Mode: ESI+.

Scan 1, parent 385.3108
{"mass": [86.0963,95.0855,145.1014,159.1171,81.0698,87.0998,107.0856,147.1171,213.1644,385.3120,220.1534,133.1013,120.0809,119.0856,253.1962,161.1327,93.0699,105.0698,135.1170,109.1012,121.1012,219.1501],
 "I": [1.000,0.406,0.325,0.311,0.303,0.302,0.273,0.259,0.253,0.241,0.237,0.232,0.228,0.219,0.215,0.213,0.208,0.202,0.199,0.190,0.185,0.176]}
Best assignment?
By mass alone: 161.1327 C12H17+, 159.1171 C12H15+, 147.1171 C11H15+, 145.1014 C11H13+, 135.1170 C10H15+, 133.1013 C10H13+, 121.1012 C9H13+, 120.0809 C8H10N+, 119.0856 C9H11+, 109.1012 C8H13+, 107.0856 C8H11+, 105.0698 C8H9+, 95.0855 C7H11+, 93.0699 C7H9+, 86.0963 C5H12N+, 81.0698 C6H9+. Possible markers: 120.0809 (phenylalanine immonium), 86.0963 (leucine or isoleucine immonium). It comes off at 7.6 min.

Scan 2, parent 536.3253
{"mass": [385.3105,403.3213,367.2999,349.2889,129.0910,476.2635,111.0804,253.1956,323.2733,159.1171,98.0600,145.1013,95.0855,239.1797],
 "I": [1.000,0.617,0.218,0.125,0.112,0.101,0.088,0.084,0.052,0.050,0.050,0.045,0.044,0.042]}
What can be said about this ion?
The ion is C26H50NO8S+. It comes off at 7.6 min.

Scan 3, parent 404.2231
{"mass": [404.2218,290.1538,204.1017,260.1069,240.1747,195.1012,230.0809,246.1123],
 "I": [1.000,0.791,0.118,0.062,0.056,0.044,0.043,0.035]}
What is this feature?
Ranked ion formulas (unconfirmed): C26H30NO3+, score 0.60. Assuming C26H30NO3+: fragment formulas: 290.1538 C20H20NO+, 260.1069 C18H14NO+, 246.1123 C14H16NO3+, 240.1747 C17H22N+, 230.0809 C13H12NO3+, 204.1017 C12H14NO2+, 195.1012 C11H15O3+. It comes off at 7.6 min.

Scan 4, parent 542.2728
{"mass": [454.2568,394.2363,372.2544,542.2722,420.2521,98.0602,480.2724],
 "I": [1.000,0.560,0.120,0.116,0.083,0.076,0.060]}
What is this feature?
[M+Na]+ of C28H41NO8; a weak lead is Thailanstatin D, CC(=O)OC(C)C=CC(=O)NC1CC(C)C(CC=C(C)C=CC2CC3(CO3)CC(CC(=O)O)O2)OC1C or something close to it. It comes off at 7.6 min.
Annotated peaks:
  98.0602 = C5H8NO+
  372.2544 = C23H34NO3+ loss of C5H7NaO5
  394.2363 = C23H33NNaO3+ loss of C5H8O5
  454.2568 = C25H37NNaO5+ loss of C3H4O3
  480.2724 = C27H39NNaO5+ loss of CH2O3
  542.2722 = precursor
Candidates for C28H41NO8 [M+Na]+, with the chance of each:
  Thailanstatin D, CC(=O)OC(C)C=CC(=O)NC1CC(C)C(CC=C(C)C=CC2CC3(CO3)CC(CC(=O)O)O2)OC1C 0.23
  Spliceostatin D, C=C1CC(CC(=O)O)OC(C=CC(C)=CCC2OC(C)C(NC(=O)C=CC(C)OC(C)=O)CC2C)C1O 0.06
  something else 0.71

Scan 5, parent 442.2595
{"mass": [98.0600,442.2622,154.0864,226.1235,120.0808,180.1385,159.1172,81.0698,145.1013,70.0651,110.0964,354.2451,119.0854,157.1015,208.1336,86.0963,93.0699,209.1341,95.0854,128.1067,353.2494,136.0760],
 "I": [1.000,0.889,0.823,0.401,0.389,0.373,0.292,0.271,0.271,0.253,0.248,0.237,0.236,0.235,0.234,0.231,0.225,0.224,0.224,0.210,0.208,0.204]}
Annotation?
Ranked ion formulas (unconfirmed): C26H36NO5+, score 0.80. Assuming C26H36NO5+: main product ions: 226.1235 C15H16NO+, 208.1336 C12H18NO2+, 180.1385 C11H18NO+, 159.1172 C12H15+, 157.1015 C12H13+, 154.0864 C8H12NO2+, 145.1013 C11H13+, 136.0760 C8H10NO+, 128.1067 C7H14NO+, 120.0808 C8H10N+, 119.0854 C9H11+, 110.0964 C7H12N+, 98.0600 C5H8NO+, 95.0854 C7H11+, 93.0699 C7H9+, 86.0963 C5H12N+, 81.0698 C6H9+, 70.0651 C4H8N+. It comes off at 7.6 min.

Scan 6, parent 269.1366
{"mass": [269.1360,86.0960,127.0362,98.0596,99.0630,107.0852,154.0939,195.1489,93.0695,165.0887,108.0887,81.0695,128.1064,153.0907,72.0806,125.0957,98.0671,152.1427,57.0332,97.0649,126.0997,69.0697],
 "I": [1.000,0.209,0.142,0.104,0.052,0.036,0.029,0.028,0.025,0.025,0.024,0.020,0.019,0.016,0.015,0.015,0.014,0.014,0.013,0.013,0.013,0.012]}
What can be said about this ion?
By mass alone: 107.0852 C8H11+, 97.0649 C6H9O+, 93.0695 C7H9+, 86.0960 C5H12N+, 81.0695 C6H9+, 72.0806 C4H10N+, 69.0697 C5H9+, 57.0332 C3H5O+. Possible markers: 86.0960 (leucine or isoleucine immonium). It comes off at 7.6 min.

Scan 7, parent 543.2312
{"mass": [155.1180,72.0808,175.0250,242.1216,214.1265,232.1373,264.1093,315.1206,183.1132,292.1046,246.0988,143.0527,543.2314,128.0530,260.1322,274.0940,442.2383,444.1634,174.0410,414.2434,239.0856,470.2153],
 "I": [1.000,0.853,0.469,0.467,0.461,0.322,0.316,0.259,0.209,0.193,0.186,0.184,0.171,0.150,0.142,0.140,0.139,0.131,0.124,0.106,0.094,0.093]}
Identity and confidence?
Ion C24H39N4O6S2+, likely [M+H]+ of C24H38N4O6S2; structure open. It comes off at 7.6 min.
Annotated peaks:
  72.0808 = C4H10N+
  128.0530 = C6H10NS+
  143.0527 = C7H11OS+
  155.1180 = C8H15N2O+
  174.0410 = C7H12NS2+
  183.1132 = C9H15N2O2+
  214.1265 = C11H20NOS+
  232.1373 = C11H22NO2S+
  242.1216 = C12H20NO2S+
  246.0988 = C11H20NOS2+
  260.1322 = C12H22NO3S+
  264.1093 = C11H22NO2S2+
  274.0940 = C12H20NO2S2+
  292.1046 = C12H22NO3S2+
  414.2434 = C20H36N3O4S+ loss of C4H3NO2S
  442.2383 = C21H36N3O5S+ loss of C3H3NOS
  444.1634 = C19H30N3O5S2+ loss of C5H9NO
  470.2153 = C22H36N3O4S2+ loss of C2H3NO2
  543.2314 = precursor
Candidates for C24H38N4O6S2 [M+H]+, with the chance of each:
  CC=C1NC(=O)C(CS)NC(=O)C(C(C)C)NC(=O)CC(C=CCCS)OC(=O)C(C(C)C)NC1=O 0.21
  CC=C(NC=O)C(=O)NC(C(=O)OC1C=CCCSSCCNC(=O)C(C(C)C)NC(=O)C1)C(C)C 0.06
  CC=C1NC(=O)C2CSSCCC=CC(CC(=O)NC(C(C)C)C(O)N2)OC(=O)C(C(C)C)NC1=O 0.04
  CC=C1NC(=O)C2CSSCCCCC(CC(=O)NC(C(C)C)C(=O)N2)OC(=O)C(C(C)C)NC1=O (in silico) 0.04
  something else 0.65

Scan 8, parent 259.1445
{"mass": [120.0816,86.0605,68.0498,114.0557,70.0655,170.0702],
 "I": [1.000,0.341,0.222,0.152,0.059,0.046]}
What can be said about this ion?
The ion is C15H19N2O2+. This scan alone may not settle the call. It comes off at 7.6 min.
Annotated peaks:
  68.0498 = C4H6N+ loss of C11H13NO2
  70.0655 = C4H8N+ loss of C11H11NO2
  86.0605 = C4H8NO+ loss of C11H11NO
  114.0557 = C5H8NO2+ loss of C10H11N
  120.0816 = C8H10N+ loss of C7H9NO2

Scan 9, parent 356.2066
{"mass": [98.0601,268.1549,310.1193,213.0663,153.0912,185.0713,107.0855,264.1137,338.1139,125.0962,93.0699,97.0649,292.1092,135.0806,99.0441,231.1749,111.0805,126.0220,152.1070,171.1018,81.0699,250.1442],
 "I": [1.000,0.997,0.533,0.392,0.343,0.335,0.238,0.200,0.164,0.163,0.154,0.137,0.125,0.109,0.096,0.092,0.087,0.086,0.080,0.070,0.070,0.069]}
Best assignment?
By mass alone: 171.1018 C9H15O3+, 152.1070 C9H14NO+, 135.0806 C9H11O+, 125.0962 C8H13O+, 111.0805 C7H11O+, 107.0855 C8H11+, 99.0441 C5H7O2+, 98.0601 C5H8NO+, 97.0649 C6H9O+, 93.0699 C7H9+, 81.0699 C6H9+. It comes off at 7.6 min.

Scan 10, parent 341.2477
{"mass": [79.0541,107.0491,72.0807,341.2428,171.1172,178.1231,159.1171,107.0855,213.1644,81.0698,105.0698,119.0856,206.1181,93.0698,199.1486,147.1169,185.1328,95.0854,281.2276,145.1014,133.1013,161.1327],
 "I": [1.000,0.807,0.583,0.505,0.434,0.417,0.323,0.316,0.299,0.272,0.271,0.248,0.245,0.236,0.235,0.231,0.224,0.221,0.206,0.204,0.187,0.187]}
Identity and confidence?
By mass alone: 171.1172 C13H15+, 161.1327 C12H17+, 159.1171 C12H15+, 147.1169 C11H15+, 145.1014 C11H13+, 133.1013 C10H13+, 119.0856 C9H11+, 107.0855 C8H11+, 107.0491 C7H7O+, 105.0698 C8H9+, 95.0854 C7H11+, 93.0698 C7H9+, 81.0698 C6H9+, 79.0541 C6H7+, 72.0807 C4H10N+. It comes off at 7.6 min.

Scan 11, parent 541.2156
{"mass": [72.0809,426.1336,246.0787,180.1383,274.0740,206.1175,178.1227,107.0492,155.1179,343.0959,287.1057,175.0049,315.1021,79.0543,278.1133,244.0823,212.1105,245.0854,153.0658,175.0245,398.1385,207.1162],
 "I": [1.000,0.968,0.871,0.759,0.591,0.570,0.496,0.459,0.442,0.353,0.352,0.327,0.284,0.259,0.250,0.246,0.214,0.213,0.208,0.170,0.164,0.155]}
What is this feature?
[M+H]+ of C24H36N4O6S2; probably Romidepsin, CC=C1NC(=O)C2CSSCCC=CC(CC(=O)NC(C(C)C)C(=O)N2)OC(=O)C(C(C)C)NC1=O or a near isomer. It comes off at 7.6 min.
Annotated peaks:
  72.0809 = C4H10N+
  79.0543 = C6H7+
  107.0492 = C7H7O+
  153.0658 = C7H9N2O2+
  155.1179 = C8H15N2O+
  175.0049 = C4H5N3O3S+•
  178.1227 = C11H16NO+
  180.1383 = C11H18NO+
  206.1175 = C12H16NO2+
  212.1105 = C11H18NOS+
  274.0740 = C11H16NO5S+
  278.1133 = C13H16N3O4+
  287.1057 = C12H19N2O4S+
  315.1021 = C13H19N2O5S+
  343.0959 = C14H19N2O6S+ loss of C10H18N2S
  398.1385 = C17H24N3O6S+ loss of C7H13NS
Candidates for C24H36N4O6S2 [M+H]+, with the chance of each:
  Romidepsin, CC=C1NC(=O)C2CSSCCC=CC(CC(=O)NC(C(C)C)C(=O)N2)OC(=O)C(C(C)C)NC1=O 0.31
  something else 0.69

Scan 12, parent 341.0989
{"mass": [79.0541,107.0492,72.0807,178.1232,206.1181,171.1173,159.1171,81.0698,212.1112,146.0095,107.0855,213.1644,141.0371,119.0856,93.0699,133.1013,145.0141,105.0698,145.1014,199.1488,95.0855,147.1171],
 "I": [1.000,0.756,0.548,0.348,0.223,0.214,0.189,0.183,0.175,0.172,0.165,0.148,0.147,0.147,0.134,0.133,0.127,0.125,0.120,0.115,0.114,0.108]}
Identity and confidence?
Ranked ion formulas (unconfirmed): C15H21N2O3S2+, score 0.61; C14H17N2O8+, score 0.14. The first would be C15H20N2O3S2 as [M+H]+. Assuming C15H21N2O3S2+: fragment formulas: 212.1112 C11H18NOS+, 206.1181 C12H16NO2+, 178.1232 C11H16NO+, 171.1173 C13H15+, 159.1171 C12H15+, 147.1171 C11H15+, 146.0095 C5H8NS2+, 145.1014 C11H13+, 145.0141 C6H9S2+, 141.0371 C7H9OS+, 133.1013 C10H13+, 119.0856 C9H11+, 107.0855 C8H11+, 107.0492 C7H7O+, 105.0698 C8H9+, 95.0855 C7H11+, 93.0699 C7H9+, 81.0698 C6H9+, 79.0541 C6H7+, 72.0807 C4H10N+. It comes off at 7.7 min.

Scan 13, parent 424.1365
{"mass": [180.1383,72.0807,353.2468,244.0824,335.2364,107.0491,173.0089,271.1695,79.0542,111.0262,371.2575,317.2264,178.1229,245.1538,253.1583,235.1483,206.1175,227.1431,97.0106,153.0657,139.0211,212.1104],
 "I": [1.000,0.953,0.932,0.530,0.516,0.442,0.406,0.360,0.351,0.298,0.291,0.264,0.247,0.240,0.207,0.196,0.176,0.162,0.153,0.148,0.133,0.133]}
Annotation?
By mass alone: 153.0657 C7H9N2O2+, 107.0491 C7H7O+, 79.0542 C6H7+, 72.0807 C4H10N+. It comes off at 7.7 min.

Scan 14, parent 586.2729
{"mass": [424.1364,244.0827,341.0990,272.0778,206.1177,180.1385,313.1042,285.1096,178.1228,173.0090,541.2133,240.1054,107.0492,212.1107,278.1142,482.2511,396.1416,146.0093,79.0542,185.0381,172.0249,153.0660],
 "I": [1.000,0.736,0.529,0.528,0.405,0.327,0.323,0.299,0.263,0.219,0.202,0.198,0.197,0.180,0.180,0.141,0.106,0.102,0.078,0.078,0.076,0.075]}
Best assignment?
Losses from the precursor: C2H7N to 541.2133. By mass alone: 153.0660 C7H9N2O2+, 107.0492 C7H7O+, 79.0542 C6H7+. It comes off at 7.7 min.

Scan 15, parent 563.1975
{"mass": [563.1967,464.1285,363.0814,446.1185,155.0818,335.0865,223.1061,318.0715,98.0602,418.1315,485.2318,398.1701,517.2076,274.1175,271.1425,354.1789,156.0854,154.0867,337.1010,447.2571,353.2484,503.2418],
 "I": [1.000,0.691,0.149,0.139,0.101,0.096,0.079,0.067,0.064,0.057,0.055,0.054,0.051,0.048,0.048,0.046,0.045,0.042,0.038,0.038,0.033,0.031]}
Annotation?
[M+Na]+ of C24H36N4O6S2; probably Romidepsin, CC=C1NC(=O)C2CSSCCC=CC(CC(=O)NC(C(C)C)C(=O)N2)OC(=O)C(C(C)C)NC1=O or a near isomer. It comes off at 7.7 min.
Annotated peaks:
  98.0602 = C5H8NO+
  154.0867 = C8H12NO2+
  155.0818 = C7H11N2O2+
  354.1789 = C18H25N3NaO3+
  363.0814 = C15H20N2NaO3S2+
  418.1315 = C21H24NO6S+ loss of C3H12N3NaS
  446.1185 = C19H25N3NaO4S2+ loss of C5H11NO2
  464.1285 = C19H27N3NaO5S2+ loss of C5H9NO
  517.2076 = C23H34N4NaO6S+ loss of CH2S
  563.1967 = precursor
Candidates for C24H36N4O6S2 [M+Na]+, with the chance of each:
  Romidepsin, CC=C1NC(=O)C2CSSCCC=CC(CC(=O)NC(C(C)C)C(=O)N2)OC(=O)C(C(C)C)NC1=O 0.25
  CC=C1NC(=O)C2CSSCCC=CC(COC(=O)C(C(C)C)NC1=O)C(=O)NC(C(C)C)C(=O)N2 0.04
  something else 0.71

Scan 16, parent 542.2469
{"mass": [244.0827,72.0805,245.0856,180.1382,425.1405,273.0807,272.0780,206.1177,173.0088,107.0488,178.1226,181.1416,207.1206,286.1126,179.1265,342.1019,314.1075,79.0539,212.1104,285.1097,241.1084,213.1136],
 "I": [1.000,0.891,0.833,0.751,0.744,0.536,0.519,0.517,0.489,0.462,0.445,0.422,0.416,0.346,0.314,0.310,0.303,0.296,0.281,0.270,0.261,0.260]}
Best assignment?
By mass alone: 173.0088 C6H5O6+, 107.0488 C7H7O+, 79.0539 C6H7+, 72.0805 C4H10N+. It comes off at 7.7 min.

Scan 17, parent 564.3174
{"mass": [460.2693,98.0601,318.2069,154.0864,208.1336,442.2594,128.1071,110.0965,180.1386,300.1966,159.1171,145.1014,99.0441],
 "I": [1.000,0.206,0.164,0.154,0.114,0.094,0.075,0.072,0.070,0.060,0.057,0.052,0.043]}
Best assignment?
Ion C30H46NO9+, likely [M+H]+ of C30H45NO9; structure open. It comes off at 7.7 min.
Annotated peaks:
  98.0601 = C5H8NO+
  99.0441 = C5H7O2+
  110.0965 = C7H12N+
  128.1071 = C7H14NO+
  145.1014 = C11H13+
  154.0864 = C8H12NO2+
  159.1171 = C12H15+
  180.1386 = C11H18NO+
  208.1336 = C12H18NO2+
  300.1966 = C19H26NO2+
  318.2069 = C19H28NO3+
  442.2594 = C26H36NO5+ loss of C4H10O4
  460.2693 = C26H38NO6+ loss of C4H8O3

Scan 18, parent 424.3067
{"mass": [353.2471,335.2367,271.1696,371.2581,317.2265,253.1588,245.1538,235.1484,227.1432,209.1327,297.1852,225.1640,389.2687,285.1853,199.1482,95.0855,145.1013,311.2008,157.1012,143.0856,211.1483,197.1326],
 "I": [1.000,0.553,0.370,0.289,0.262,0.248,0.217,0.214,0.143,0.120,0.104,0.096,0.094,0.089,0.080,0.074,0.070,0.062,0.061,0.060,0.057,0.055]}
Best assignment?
[M+NH4]+ of C24H38O5; probably 7-Ketodeoxycholic acid, CC(CCC(=O)O)C1CCC2C3C(=O)CC4CC(O)CCC4(C)C3CC(O)C12C or a near isomer. Class: Steroids and steroid derivatives. It comes off at 7.7 min.
Annotated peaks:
  95.0855 = C7H11+
  143.0856 = C11H11+
  145.1013 = C11H13+
  157.1012 = C12H13+
  197.1326 = C15H17+
  199.1482 = C15H19+
  209.1327 = C16H17+
  211.1483 = C16H19+
  225.1640 = C17H21+ loss of C7H21NO5
  227.1432 = C16H19O+ loss of C8H23NO4
  311.2008 = C21H27O2+ loss of C3H15NO3
  335.2367 = C24H31O+ loss of H11NO4
  353.2471 = C24H33O2+ loss of H9NO3
  371.2581 = C24H35O3+ loss of 2 H2O + NH3
  389.2687 = C24H37O4+ loss of H2O + NH3
Candidates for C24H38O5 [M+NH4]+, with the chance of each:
  7-Ketodeoxycholic acid, CC(CCC(=O)O)C1CCC2C3C(=O)CC4CC(O)CCC4(C)C3CC(O)C12C 0.44
  something else 0.56

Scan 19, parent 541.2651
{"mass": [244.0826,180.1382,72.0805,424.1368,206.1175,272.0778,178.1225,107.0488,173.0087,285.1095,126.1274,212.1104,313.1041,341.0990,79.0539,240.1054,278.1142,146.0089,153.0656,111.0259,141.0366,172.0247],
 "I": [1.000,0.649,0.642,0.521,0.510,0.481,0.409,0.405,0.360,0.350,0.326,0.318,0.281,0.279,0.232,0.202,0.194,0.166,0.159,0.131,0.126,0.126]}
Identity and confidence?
By mass alone: 173.0087 C6H5O6+, 172.0247 C6H6NO5+, 153.0656 C7H9N2O2+, 126.1274 C8H16N+, 107.0488 C7H7O+, 79.0539 C6H7+, 72.0805 C4H10N+. It comes off at 7.7 min.

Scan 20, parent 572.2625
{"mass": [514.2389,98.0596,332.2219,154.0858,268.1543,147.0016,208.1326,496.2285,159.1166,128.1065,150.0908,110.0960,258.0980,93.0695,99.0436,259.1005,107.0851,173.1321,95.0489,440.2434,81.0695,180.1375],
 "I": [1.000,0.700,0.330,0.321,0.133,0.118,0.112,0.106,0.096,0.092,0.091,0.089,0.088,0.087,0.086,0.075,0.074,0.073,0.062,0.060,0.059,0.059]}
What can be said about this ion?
Ion formula probably C28H43ClNO9+. It comes off at 7.7 min.
Annotated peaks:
  81.0695 = C6H9+
  93.0695 = C7H9+
  95.0489 = C6H7O+
  98.0596 = C5H8NO+
  99.0436 = C5H7O2+
  107.0851 = C8H11+
  110.0960 = C7H12N+
  128.1065 = C7H14NO+
  150.0908 = C9H12NO+
  154.0858 = C8H12NO2+
  159.1166 = C12H15+
  173.1321 = C13H17+
  180.1375 = C11H18NO+
  208.1326 = C12H18NO2+
  258.0980 = C11H16NO6+
  268.1543 = C14H22NO4+
  332.2219 = C20H30NO3+
  440.2434 = C26H34NO5+ loss of C2H9ClO4

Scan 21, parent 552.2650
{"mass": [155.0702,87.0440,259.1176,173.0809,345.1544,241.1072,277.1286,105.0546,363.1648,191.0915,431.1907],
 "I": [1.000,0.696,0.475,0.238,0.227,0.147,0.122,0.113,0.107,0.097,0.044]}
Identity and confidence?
[M+NH4]+ of C24H38O13, probably CC(O)CC(=O)OC(C)CC(=O)OC(C)CC(=O)OC(C)CC(=O)OC(C)CC(=O)OC(C)CC(=O)O. Class: Carboxylic acids and derivatives. It comes off at 7.7 min.
Annotated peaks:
  87.0440 = C4H7O2+
  105.0546 = C4H9O3+
  155.0702 = C8H11O3+
  173.0809 = C8H13O4+
  191.0915 = C8H15O5+
  241.1072 = C12H17O5+
  259.1176 = C12H19O6+
  277.1286 = C12H21O7+
  345.1544 = C16H25O8+
  363.1648 = C16H27O9+ loss of C8H15NO4
  431.1907 = C20H31O10+ loss of C4H11NO3
Candidates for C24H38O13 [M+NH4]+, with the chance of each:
  CC(O)CC(=O)OC(C)CC(=O)OC(C)CC(=O)OC(C)CC(=O)OC(C)CC(=O)OC(C)CC(=O)O 0.76
  something else 0.24

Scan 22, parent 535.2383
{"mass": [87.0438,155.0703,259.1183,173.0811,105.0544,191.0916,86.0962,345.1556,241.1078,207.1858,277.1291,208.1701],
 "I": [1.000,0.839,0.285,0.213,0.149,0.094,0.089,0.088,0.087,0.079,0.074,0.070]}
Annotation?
[M+H]+ of C24H38O13, probably CC(O)CC(=O)OC(C)CC(=O)OC(C)CC(=O)OC(C)CC(=O)OC(C)CC(=O)OC(C)CC(=O)O. Class: Carboxylic acids and derivatives. It comes off at 7.7 min.
Annotated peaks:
  87.0438 = C4H7O2+
  105.0544 = C4H9O3+
  155.0703 = C8H11O3+
  173.0811 = C8H13O4+
  191.0916 = C8H15O5+
  241.1078 = C12H17O5+
  259.1183 = C12H19O6+
  277.1291 = C12H21O7+
  345.1556 = C16H25O8+ loss of C8H14O5
Candidates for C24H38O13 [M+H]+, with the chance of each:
  CC(O)CC(=O)OC(C)CC(=O)OC(C)CC(=O)OC(C)CC(=O)OC(C)CC(=O)OC(C)CC(=O)O 0.71
  something else 0.29

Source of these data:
Sample origin: Burkholderia
Instrument: Orbitrap ID-X
Method: Orbitrap ID-X LC-MS/MS
Extract: butanol
Medium: 2S4G
Dataset: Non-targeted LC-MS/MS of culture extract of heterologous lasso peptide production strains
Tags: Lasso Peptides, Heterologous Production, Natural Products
